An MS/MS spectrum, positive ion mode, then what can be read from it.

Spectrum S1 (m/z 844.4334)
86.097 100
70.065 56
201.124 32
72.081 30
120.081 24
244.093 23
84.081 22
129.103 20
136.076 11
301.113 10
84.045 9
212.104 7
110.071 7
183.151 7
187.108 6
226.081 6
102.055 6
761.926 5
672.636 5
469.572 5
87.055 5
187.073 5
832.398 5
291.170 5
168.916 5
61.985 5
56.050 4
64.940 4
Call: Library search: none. Formula: undetermined. Low-mass fragments fit 120.081 C8H10N+, 102.055 C4H8NO2+, 86.097 C5H12N+, 84.081 C5H10N+, 84.045 C4H6NO+, 72.081 C4H10N+, 70.065 C4H8N+. Retention 2.7 min.

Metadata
Organism: Mus musculus
Acquired on: Q Exactive
Preparation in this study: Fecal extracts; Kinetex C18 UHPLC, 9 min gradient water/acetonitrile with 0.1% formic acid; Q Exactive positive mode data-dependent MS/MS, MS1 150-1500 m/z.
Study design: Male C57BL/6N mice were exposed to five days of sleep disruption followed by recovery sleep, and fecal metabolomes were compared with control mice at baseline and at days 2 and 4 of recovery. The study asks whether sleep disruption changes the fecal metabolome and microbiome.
Strain: C57BL/6N
Method: C18 UHPLC, Q Exactive, positive mode
Material: feces
Data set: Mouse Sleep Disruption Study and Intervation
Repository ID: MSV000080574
